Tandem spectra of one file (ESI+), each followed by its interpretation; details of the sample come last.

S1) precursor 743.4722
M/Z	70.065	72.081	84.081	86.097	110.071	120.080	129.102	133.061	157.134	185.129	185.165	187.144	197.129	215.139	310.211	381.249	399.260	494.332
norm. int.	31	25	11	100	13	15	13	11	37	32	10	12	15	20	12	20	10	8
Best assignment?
Low-mass fragments fit 86.097 C5H12N+, 72.081 C4H10N+, 70.065 C4H8N+. No confident formula. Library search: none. Retention time: 2.8 min.

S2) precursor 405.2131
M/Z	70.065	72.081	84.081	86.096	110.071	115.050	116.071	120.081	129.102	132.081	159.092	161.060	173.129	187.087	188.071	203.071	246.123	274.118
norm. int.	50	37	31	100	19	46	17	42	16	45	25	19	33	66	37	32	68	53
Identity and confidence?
Ion C20H29N4O5+, likely [M+H]+ of C20H28N4O5; structure open. Class: Carboxylic acids and derivatives. Estimated probability 0.97. Retention time: 2.6 min.
Ranked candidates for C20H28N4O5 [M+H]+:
CCC(C)C(NC(=O)C(Cc1c[nH]c2ccccc12)NC(=O)C(N)CO)C(=O)O: 0.22
CC(C)CC(NC(=O)C(Cc1c[nH]c2ccccc12)NC(=O)C(N)CO)C(=O)O: 0.09
none of these: 0.69

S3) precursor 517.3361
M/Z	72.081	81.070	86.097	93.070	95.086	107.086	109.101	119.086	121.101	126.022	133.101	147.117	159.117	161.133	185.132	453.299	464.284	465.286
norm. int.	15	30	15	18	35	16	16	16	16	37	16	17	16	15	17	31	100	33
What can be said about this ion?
Low-mass fragments fit 95.086 C7H11+, 93.070 C7H9+, 81.070 C6H9+. No confident formula. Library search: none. Retention time: 4.1 min.

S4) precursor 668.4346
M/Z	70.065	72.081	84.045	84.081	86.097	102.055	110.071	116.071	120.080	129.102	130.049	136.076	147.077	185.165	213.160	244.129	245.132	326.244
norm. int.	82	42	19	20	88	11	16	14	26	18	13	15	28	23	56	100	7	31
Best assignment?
Tentative composition C32H58N7O8+. Estimated probability 0.80. Retention time: 2.5 min.

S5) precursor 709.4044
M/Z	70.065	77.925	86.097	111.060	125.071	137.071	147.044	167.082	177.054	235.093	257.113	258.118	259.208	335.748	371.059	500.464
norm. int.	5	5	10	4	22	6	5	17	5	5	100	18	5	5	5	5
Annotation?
Low-mass fragments fit 125.071 C6H9N2O+, 86.097 C5H12N+, 70.065 C4H8N+. No confident formula. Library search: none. Retention time: 4.2 min.

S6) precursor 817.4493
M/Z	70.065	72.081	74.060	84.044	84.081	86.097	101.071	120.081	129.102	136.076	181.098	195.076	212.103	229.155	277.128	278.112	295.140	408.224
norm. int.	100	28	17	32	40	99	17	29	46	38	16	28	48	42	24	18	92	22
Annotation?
Tentative composition C39H61N8O11+. Estimated probability 0.56. Retention time: 2.8 min.

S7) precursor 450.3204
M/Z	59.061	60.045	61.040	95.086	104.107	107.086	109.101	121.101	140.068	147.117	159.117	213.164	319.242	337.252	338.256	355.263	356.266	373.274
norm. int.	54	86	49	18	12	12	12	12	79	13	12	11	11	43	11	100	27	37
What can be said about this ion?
Tentative composition C26H44NO5+. Class: Steroids and steroid derivatives. Estimated probability 0.90. Retention time: 5.0 min.

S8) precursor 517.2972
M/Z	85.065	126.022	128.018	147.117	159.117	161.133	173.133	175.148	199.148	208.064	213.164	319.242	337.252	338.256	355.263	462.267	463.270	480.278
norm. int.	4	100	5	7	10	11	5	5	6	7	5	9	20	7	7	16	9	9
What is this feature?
Low-mass fragments fit 161.133 C12H17+, 159.117 C12H15+, 147.117 C11H15+. No confident formula. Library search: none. Retention time: 3.1 min.

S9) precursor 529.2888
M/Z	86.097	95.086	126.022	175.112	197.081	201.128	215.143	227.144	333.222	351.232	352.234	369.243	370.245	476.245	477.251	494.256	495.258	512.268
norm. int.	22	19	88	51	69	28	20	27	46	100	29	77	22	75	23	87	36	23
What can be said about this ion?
Low-mass fragments fit 95.086 C7H11+, 86.097 C5H12N+. No confident formula. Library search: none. Retention time: 3.7 min.

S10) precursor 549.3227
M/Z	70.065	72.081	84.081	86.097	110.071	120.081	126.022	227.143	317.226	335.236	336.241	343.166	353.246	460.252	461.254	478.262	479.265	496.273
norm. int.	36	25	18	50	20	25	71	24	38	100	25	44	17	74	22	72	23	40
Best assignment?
Low-mass fragments fit 86.097 C5H12N+, 72.081 C4H10N+, 70.065 C4H8N+. No confident formula. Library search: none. Retention time: 2.8 min.

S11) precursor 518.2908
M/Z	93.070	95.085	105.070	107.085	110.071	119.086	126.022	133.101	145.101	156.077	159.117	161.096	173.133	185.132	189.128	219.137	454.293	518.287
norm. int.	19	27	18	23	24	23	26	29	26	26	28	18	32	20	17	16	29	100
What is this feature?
Low-mass fragments fit 173.133 C13H17+, 159.117 C12H15+, 133.101 C10H13+. No confident formula. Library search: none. Retention time: 3.5 min.

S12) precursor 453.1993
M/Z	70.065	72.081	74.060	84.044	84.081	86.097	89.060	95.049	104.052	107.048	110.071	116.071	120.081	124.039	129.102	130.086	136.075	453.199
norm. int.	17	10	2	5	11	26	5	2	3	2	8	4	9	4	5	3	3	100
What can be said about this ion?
Ion C23H30N2NaO6+, likely [M+Na]+ of C23H30N2O6; structure open. This ion alone may not settle the call. Estimated probability 0.90. Retention time: 2.6 min.

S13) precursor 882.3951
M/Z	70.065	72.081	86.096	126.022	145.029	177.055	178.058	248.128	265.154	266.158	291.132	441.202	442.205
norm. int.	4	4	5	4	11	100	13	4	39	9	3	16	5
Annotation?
Tentative composition C48H57N4O12+. What was isolated is the M+1 isotope of that ion. Estimated probability 0.72. Retention time: 3.2 min.

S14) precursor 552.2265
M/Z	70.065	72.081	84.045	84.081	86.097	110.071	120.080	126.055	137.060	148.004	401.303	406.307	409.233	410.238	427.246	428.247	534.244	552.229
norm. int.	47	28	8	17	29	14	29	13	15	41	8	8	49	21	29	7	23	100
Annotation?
Low-mass fragments fit 120.080 C8H10N+, 86.097 C5H12N+, 70.065 C4H8N+. No confident formula. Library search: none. Retention time: 3.3 min.

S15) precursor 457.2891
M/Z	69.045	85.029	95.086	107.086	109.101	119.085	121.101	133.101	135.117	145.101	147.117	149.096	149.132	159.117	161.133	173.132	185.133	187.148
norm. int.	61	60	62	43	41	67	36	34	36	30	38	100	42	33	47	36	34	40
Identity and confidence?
Low-mass fragments fit 119.085 C9H11+, 95.086 C7H11+, 69.045 C3H5N2+. Tentative formulas, best first: C23H41N2O7+ 0.54; C27H41N2O2S+ 0.09. The first would be C23H40N2O7 as [M+H]+. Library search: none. Retention time: 4.8 min.

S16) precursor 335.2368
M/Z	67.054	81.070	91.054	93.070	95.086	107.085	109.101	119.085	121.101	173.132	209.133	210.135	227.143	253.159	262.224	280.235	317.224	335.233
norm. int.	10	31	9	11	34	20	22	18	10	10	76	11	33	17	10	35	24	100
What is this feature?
Low-mass fragments fit 109.101 C8H13+, 95.086 C7H11+, 81.070 C6H9+. No confident formula. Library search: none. Retention time: 4.0 min.

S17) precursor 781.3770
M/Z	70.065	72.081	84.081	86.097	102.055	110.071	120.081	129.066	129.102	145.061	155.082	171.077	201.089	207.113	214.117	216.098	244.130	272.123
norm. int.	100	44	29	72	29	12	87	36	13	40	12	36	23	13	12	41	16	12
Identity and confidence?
Low-mass fragments fit 120.081 C8H10N+, 86.097 C5H12N+, 70.065 C4H8N+. No confident formula. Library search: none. Retention time: 2.6 min.

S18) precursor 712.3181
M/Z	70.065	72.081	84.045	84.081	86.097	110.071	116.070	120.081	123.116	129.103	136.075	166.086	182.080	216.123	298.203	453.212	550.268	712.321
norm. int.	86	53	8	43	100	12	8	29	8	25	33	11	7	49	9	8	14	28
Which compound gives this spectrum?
Mass differences fit C6H10O5 to 550.268. Ion C30H51N5NaO11S+, likely [M+Na]+ of C30H51N5O11S; structure open. This ion alone may not settle the call. Estimated probability 0.85. Retention time: 2.6 min.

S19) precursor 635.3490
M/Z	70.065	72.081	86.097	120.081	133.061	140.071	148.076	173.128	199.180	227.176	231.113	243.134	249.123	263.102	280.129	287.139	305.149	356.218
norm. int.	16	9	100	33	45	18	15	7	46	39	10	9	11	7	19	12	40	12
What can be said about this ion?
Low-mass fragments fit 120.081 C8H10N+, 86.097 C5H12N+, 70.065 C4H8N+. No confident formula. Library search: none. Retention time: 2.5 min.

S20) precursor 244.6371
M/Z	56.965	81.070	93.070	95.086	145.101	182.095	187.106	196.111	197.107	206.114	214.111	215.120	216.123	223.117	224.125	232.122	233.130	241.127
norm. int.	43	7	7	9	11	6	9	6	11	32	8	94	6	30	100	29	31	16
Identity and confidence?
No confident formula. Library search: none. Retention time: 4.0 min.

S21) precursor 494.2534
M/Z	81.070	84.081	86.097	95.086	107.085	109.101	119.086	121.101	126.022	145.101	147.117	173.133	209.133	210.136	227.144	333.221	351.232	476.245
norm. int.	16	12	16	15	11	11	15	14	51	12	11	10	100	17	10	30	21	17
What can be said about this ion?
Main product ions: 476.245 C26H38NO5S+, 351.232 C24H31O2+, 333.221 C24H29O+, 209.133 C16H17+, 126.022 C2H8NO3S+, 86.097 C5H12N+. Tentative composition C26H40NO6S+. Estimated probability 0.53. Retention time: 3.5 min.

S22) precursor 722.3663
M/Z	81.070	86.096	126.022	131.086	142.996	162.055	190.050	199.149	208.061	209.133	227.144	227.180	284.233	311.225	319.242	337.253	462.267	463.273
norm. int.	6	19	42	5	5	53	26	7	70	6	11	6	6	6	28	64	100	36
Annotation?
Low-mass fragments fit 86.096 C5H12N+, 81.070 C6H9+. No confident formula. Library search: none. Retention time: 4.1 min.

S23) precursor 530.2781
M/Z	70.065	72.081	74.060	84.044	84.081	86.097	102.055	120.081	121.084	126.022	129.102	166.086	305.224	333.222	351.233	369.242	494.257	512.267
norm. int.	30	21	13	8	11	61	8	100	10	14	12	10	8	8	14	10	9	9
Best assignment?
Tentative composition C26H44NO8S+. This spectrum alone may not be enough to confirm it. Estimated probability 0.72. Retention time: 2.6 min.

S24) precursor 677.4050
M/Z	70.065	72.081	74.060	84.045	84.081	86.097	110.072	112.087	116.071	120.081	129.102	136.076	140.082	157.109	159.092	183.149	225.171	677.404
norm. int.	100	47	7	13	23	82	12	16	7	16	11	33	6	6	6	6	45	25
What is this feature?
Low-mass fragments fit 86.097 C5H12N+, 72.081 C4H10N+, 70.065 C4H8N+. No confident formula. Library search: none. Retention time: 2.6 min.

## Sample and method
Species: Mus musculus
Instrument: Q Exactive
Study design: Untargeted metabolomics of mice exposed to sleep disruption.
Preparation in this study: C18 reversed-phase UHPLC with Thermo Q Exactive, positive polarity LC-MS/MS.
Sample: treatment: sleep disruption (group not specified); method: C18 reversed-phase UHPLC, positive mode, Q Exactive; strain: C57BL/6N
Dataset: ONR MouseStudy
Accession: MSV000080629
